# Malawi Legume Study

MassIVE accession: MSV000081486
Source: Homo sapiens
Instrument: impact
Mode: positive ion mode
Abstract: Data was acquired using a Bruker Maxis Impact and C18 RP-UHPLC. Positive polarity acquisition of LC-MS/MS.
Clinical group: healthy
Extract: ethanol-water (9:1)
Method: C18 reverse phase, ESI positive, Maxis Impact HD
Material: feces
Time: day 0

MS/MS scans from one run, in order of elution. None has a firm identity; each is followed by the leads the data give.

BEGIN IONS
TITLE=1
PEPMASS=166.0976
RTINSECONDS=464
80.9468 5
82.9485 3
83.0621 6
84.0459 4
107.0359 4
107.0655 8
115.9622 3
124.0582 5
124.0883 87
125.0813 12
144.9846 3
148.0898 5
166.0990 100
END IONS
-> Best ion formula, uncertain: C8H12N3O+. A better scan would help confirm this.

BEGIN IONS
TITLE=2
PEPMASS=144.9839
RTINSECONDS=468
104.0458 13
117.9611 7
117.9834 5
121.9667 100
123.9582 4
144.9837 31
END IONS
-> Best ion formula, uncertain: C5H2N2NaS+. A better scan would help confirm this. Much of the strong signal is not assigned to this ion.

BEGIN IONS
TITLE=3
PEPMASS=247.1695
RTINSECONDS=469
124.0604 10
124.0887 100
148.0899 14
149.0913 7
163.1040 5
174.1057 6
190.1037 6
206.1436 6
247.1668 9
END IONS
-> Best ion formula, uncertain: C16H23O2+. A better scan would help confirm this.

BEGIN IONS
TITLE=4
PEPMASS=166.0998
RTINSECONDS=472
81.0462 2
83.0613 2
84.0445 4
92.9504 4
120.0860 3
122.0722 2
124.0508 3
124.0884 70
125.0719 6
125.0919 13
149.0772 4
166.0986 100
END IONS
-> Precursor loses C2H2O to 124.0884. Low-mass fragments fit 125.0719 C6H9N2O+.

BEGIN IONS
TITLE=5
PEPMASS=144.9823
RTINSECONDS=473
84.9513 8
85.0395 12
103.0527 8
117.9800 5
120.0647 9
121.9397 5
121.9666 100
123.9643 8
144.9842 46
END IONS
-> Best ion formula, uncertain: C5H2N2NaS+. A better scan would help confirm this. Much of the strong signal is not assigned to this ion.

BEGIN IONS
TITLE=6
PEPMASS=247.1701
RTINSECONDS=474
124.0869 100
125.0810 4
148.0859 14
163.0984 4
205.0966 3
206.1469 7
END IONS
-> Best ion formula, uncertain: C16H23O2+. A better scan would help confirm this.

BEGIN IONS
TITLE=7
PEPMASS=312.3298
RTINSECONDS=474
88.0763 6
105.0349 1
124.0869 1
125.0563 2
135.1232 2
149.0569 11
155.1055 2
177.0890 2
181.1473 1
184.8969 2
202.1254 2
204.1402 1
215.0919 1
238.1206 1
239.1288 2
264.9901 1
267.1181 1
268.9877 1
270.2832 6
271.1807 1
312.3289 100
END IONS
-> Precursor loses C3H6 to 270.2832. Low-mass fragments fit 88.0763 C4H10NO+.

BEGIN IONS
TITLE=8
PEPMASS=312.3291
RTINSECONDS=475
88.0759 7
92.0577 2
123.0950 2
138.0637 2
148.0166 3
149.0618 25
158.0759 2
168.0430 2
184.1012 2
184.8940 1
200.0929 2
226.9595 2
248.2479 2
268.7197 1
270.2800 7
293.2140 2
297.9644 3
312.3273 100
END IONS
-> Best ion formula, uncertain: C20H42NO+. A better scan would help confirm this.

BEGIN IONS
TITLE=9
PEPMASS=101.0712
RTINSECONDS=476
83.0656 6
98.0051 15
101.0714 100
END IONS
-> Best ion formula, uncertain: C4H9N2O+. A better scan would help confirm this.

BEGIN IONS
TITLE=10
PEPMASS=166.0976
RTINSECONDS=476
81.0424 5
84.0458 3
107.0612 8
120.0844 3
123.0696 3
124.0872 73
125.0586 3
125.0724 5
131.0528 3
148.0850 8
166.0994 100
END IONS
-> Precursor loses C2H2O to 124.0872. Tentative formulas, best first: C8H12N3O+ (49% of fragment height). The first would be C8H11N3O as [M+H]+. If C8H12N3O+: main product ions: 124.0872 C6H10N3+, 107.0612 C6H7N2+.

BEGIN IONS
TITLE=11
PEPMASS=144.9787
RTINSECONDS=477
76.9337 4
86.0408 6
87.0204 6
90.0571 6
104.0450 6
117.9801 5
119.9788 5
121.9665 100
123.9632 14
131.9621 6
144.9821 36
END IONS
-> Reads as inorganic or metal-containing ion.

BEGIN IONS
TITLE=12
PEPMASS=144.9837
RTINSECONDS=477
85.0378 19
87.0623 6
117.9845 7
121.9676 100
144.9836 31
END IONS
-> Best ion formula, uncertain: C5H2N2NaS+. Much of the strong signal is not assigned to this ion.

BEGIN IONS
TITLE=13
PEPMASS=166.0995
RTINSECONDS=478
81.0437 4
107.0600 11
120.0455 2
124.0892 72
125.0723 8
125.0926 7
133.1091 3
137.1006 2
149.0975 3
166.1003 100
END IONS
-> Precursor loses C2H2O to 124.0892.

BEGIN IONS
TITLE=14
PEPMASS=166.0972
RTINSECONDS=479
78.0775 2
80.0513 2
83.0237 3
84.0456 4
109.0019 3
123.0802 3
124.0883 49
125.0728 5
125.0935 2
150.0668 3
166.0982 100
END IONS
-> Likely formula C8H11N3O ([M+H]+, ion C8H12N3O+).

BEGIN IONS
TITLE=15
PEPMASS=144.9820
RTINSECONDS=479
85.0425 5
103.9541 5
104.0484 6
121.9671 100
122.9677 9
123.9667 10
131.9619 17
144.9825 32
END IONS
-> Reads as inorganic or metal-containing ion.

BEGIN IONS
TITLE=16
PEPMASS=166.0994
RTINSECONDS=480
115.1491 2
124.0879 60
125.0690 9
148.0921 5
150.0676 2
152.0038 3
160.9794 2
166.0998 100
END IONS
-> Precursor loses C2H2O to 124.0879. Tentative formulas, best first: C6H17NO2P+ (36% of fragment height).
